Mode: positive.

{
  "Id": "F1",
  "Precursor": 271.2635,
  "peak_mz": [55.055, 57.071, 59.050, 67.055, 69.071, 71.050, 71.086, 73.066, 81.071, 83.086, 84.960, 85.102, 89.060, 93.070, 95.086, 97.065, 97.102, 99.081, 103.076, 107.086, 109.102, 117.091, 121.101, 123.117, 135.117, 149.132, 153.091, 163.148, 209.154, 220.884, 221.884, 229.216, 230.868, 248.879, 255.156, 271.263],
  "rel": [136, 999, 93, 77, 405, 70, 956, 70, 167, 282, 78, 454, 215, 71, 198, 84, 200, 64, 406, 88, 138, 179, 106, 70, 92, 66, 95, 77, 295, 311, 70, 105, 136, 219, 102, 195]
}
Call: Fragments with one fitting formula: 117.091 C6H13O2+, 103.076 C5H11O2+, 99.081 C6H11O+, 97.102 C7H13+, 89.060 C4H9O2+, 85.102 C6H13+, 83.086 C6H11+, 73.066 C4H9O+, 71.086 C5H11+, 71.050 C4H7O+, 69.071 C5H9+, 67.055 C5H7+, 59.050 C3H7O+, 57.071 C4H9+. Possible markers: 89.060 (polyethylene glycol unit). Formula: undetermined. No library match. Retention time: 182 s.

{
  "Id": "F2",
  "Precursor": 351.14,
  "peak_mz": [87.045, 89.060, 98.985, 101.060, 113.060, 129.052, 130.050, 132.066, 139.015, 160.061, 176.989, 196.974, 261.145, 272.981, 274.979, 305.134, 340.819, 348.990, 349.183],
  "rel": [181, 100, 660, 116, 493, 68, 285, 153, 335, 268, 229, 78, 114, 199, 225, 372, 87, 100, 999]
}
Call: Fragments with one fitting formula: 132.066 C5H10NO3+, 130.050 C5H8NO3+, 113.060 C6H9O2+, 101.060 C5H9O2+, 89.060 C4H9O2+, 87.045 C4H7O2+. Formula: undetermined. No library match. Retention time: 182 s.

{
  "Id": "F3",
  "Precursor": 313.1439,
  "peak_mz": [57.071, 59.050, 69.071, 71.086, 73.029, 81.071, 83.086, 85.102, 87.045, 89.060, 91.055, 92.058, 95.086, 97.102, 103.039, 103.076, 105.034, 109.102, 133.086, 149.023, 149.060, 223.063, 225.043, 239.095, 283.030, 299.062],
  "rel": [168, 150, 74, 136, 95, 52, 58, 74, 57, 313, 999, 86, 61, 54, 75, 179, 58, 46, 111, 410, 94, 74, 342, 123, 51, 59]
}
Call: Fragments with one fitting formula: 103.076 C5H11O2+, 103.039 C4H7O3+, 97.102 C7H13+, 95.086 C7H11+, 91.055 C7H7+, 89.060 C4H9O2+, 87.045 C4H7O2+, 85.102 C6H13+, 83.086 C6H11+, 81.071 C6H9+, 73.029 C3H5O2+, 71.086 C5H11+, 69.071 C5H9+, 59.050 C3H7O+. Possible markers: 91.055 (benzyl or tropylium), 89.060 (polyethylene glycol unit). Formula: undetermined. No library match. Retention time: 182 s.

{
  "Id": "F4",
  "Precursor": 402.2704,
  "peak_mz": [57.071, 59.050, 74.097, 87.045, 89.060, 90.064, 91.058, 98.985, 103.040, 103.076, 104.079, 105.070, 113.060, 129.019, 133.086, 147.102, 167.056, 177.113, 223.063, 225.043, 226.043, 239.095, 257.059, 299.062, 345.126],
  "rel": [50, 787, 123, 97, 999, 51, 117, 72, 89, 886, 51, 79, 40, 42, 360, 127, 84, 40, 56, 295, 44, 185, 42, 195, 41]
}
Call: Fragments with one fitting formula: 105.070 C8H9+, 103.076 C5H11O2+, 103.040 C4H7O3+, 89.060 C4H9O2+, 87.045 C4H7O2+, 74.097 C4H12N+, 59.050 C3H7O+, 57.071 C4H9+. Possible markers: 89.060 (polyethylene glycol unit). Formula: undetermined. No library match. Retention time: 183 s.

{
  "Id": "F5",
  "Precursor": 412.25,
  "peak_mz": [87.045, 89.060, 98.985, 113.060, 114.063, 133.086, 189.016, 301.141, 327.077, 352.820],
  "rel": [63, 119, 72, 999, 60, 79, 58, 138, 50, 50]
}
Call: Fragments with one fitting formula: 113.060 C6H9O2+, 89.060 C4H9O2+, 87.045 C4H7O2+. Formula: undetermined. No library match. Retention time: 184 s.

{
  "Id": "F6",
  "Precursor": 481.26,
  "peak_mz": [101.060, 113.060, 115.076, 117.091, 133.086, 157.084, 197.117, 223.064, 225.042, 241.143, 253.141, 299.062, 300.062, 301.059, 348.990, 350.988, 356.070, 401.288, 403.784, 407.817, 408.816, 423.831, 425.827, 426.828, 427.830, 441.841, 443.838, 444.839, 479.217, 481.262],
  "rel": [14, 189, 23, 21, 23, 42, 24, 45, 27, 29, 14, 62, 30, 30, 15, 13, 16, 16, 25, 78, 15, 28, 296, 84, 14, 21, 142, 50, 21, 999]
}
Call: Fragments with one fitting formula: 115.076 C6H11O2+, 113.060 C6H9O2+. Formula: undetermined. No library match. Retention time: 184 s.

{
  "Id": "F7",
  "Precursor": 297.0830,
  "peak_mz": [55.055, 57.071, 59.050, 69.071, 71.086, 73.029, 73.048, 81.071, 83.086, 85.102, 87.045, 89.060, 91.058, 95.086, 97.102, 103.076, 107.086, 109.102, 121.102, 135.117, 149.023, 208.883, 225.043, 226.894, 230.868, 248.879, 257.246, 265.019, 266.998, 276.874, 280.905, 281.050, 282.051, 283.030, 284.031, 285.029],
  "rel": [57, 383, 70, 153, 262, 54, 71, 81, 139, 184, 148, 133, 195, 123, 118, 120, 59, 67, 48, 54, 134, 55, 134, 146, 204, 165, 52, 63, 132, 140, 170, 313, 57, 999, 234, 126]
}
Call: Fragments with one fitting formula: 107.086 C8H11+, 103.076 C5H11O2+, 95.086 C7H11+, 89.060 C4H9O2+, 87.045 C4H7O2+, 85.102 C6H13+, 83.086 C6H11+, 81.071 C6H9+, 73.029 C3H5O2+, 71.086 C5H11+, 69.071 C5H9+, 59.050 C3H7O+, 57.071 C4H9+, 55.055 C4H7+. Formula: undetermined. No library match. Retention time: 184 s.

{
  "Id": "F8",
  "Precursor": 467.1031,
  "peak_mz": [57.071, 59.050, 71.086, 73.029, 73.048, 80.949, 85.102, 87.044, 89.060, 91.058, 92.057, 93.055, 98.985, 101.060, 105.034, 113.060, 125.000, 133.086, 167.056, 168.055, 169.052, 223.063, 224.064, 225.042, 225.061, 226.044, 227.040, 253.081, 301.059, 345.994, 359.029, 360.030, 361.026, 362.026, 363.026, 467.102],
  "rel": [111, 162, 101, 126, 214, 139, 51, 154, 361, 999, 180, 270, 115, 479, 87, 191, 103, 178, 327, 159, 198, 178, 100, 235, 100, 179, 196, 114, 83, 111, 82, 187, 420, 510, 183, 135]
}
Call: Fragments with one fitting formula: 169.052 C9H5N4+, 113.060 C6H9O2+, 101.060 C5H9O2+, 93.055 C3H9O3+, 89.060 C4H9O2+, 87.044 C4H7O2+, 85.102 C6H13+, 73.029 C3H5O2+, 71.086 C5H11+, 59.050 C3H7O+, 57.071 C4H9+. Possible markers: 89.060 (polyethylene glycol unit). Formula: undetermined. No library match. Retention time: 186 s.

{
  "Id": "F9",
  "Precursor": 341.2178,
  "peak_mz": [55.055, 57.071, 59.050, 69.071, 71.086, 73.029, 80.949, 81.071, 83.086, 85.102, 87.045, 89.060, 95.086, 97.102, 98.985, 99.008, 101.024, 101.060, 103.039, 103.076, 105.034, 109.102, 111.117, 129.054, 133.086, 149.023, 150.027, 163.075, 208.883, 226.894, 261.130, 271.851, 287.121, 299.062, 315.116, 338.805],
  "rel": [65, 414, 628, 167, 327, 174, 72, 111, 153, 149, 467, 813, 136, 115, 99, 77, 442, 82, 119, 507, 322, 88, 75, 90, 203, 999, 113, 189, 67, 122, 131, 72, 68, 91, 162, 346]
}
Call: Fragments with one fitting formula: 111.117 C8H15+, 109.102 C8H13+, 103.076 C5H11O2+, 103.039 C4H7O3+, 101.060 C5H9O2+, 101.024 C4H5O3+, 99.008 C4H3O3+, 97.102 C7H13+, 95.086 C7H11+, 89.060 C4H9O2+, 87.045 C4H7O2+, 85.102 C6H13+, 83.086 C6H11+, 81.071 C6H9+, 73.029 C3H5O2+, 71.086 C5H11+, 69.071 C5H9+, 59.050 C3H7O+, 57.071 C4H9+. Possible markers: 89.060 (polyethylene glycol unit). Formula: undetermined. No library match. Retention time: 190 s.

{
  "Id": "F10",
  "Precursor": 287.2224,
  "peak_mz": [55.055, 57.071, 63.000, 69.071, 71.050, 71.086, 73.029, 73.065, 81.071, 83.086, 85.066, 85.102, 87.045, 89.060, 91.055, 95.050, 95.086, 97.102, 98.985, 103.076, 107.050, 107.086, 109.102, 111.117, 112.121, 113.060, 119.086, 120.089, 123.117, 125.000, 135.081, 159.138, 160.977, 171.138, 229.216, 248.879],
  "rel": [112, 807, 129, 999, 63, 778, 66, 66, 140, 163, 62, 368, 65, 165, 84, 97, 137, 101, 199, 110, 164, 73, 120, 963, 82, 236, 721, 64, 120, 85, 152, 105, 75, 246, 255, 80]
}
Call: Fragments with one fitting formula: 123.117 C9H15+, 113.060 C6H9O2+, 111.117 C8H15+, 109.102 C8H13+, 103.076 C5H11O2+, 97.102 C7H13+, 95.086 C7H11+, 89.060 C4H9O2+, 87.045 C4H7O2+, 85.102 C6H13+, 85.066 C5H9O+, 83.086 C6H11+, 81.071 C6H9+, 73.065 C4H9O+, 73.029 C3H5O2+, 71.086 C5H11+, 71.050 C4H7O+, 69.071 C5H9+, 57.071 C4H9+. Possible markers: 89.060 (polyethylene glycol unit). Formula: undetermined. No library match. Retention time: 190 s.

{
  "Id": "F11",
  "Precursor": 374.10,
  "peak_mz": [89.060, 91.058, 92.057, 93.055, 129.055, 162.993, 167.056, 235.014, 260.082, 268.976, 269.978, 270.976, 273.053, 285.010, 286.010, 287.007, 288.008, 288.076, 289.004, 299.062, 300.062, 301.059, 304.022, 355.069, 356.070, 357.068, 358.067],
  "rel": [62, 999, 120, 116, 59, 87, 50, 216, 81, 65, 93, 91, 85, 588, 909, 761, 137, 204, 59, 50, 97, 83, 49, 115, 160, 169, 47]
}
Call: Fragments with one fitting formula: 129.055 C6H9O3+, 93.055 C3H9O3+, 89.060 C4H9O2+. Formula: undetermined. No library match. Retention time: 192 s.

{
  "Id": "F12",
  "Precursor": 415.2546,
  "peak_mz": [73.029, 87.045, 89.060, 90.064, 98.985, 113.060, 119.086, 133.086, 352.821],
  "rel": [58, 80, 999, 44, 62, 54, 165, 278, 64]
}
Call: Fragments with one fitting formula: 119.086 C9H11+, 113.060 C6H9O2+, 89.060 C4H9O2+, 87.045 C4H7O2+, 73.029 C3H5O2+. Possible markers: 89.060 (polyethylene glycol unit). Formula: undetermined. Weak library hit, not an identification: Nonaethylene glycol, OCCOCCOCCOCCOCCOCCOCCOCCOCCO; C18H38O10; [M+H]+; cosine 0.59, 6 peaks. Retention time: 194 s.

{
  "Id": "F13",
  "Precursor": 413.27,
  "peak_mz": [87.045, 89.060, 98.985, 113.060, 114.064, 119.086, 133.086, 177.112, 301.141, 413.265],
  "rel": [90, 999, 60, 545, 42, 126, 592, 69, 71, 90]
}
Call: Fragments with one fitting formula: 119.086 C9H11+, 113.060 C6H9O2+, 89.060 C4H9O2+, 87.045 C4H7O2+. Possible markers: 89.060 (polyethylene glycol unit). Formula: undetermined. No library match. Retention time: 194 s.

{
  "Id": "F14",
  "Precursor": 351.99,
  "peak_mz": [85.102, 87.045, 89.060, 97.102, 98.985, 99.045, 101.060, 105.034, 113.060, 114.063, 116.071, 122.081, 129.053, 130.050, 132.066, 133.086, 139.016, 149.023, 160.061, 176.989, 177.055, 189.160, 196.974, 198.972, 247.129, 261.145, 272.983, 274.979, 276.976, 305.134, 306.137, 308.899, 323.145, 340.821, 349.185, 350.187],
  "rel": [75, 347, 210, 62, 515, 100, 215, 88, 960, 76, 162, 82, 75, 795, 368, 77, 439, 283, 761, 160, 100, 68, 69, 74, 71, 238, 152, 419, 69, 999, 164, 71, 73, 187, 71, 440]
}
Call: Fragments with one fitting formula: 132.066 C5H10NO3+, 130.050 C5H8NO3+, 122.081 C4H12NO3+, 116.071 C5H10NO2+, 113.060 C6H9O2+, 101.060 C5H9O2+, 99.045 C5H7O2+, 97.102 C7H13+, 89.060 C4H9O2+, 87.045 C4H7O2+, 85.102 C6H13+. Possible markers: 89.060 (polyethylene glycol unit). Formula: undetermined. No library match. Retention time: 194 s.

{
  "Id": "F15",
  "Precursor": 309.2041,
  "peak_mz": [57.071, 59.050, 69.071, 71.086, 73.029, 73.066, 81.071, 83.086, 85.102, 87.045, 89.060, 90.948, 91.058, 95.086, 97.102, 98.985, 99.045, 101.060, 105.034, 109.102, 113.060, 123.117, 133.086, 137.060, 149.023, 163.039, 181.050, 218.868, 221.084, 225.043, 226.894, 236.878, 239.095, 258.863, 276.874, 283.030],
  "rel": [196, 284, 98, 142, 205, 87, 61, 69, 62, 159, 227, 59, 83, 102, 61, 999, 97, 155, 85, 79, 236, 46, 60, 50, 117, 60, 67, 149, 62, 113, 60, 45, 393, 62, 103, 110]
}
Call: Fragments with one fitting formula: 113.060 C6H9O2+, 109.102 C8H13+, 101.060 C5H9O2+, 99.045 C5H7O2+, 97.102 C7H13+, 95.086 C7H11+, 89.060 C4H9O2+, 87.045 C4H7O2+, 85.102 C6H13+, 83.086 C6H11+, 81.071 C6H9+, 73.066 C4H9O+, 73.029 C3H5O2+, 71.086 C5H11+, 69.071 C5H9+, 59.050 C3H7O+, 57.071 C4H9+. Possible markers: 89.060 (polyethylene glycol unit). Formula: undetermined. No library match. Retention time: 195 s.

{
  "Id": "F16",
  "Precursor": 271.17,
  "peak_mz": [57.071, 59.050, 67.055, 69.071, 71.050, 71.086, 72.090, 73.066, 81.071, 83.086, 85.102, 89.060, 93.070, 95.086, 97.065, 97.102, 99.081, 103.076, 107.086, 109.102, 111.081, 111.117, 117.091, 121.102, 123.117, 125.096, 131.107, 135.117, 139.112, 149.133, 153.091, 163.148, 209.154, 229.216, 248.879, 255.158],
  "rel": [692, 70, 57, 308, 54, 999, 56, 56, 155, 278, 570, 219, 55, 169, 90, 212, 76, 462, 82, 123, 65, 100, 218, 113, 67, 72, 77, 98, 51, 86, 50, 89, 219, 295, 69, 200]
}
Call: Fragments with one fitting formula: 149.133 C11H17+, 135.117 C10H15+, 125.096 C8H13O+, 123.117 C9H15+, 121.102 C9H13+, 111.117 C8H15+, 111.081 C7H11O+, 109.102 C8H13+, 107.086 C8H11+, 99.081 C6H11O+, 97.102 C7H13+, 97.065 C6H9O+, 95.086 C7H11+, 93.070 C7H9+, 89.060 C4H9O2+, 85.102 C6H13+, 83.086 C6H11+, 81.071 C6H9+, 73.066 C4H9O+, 71.086 C5H11+, 71.050 C4H7O+, 69.071 C5H9+, 67.055 C5H7+, 59.050 C3H7O+, 57.071 C4H9+. Possible markers: 89.060 (polyethylene glycol unit). Formula: undetermined. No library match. Retention time: 196 s.

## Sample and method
Species: Theonella swinhoei
Acquired on: Q Exactive
Preparation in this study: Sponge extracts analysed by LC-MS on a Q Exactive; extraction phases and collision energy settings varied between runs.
Dataset: Theonella swinhoei (white chemotype)
Repository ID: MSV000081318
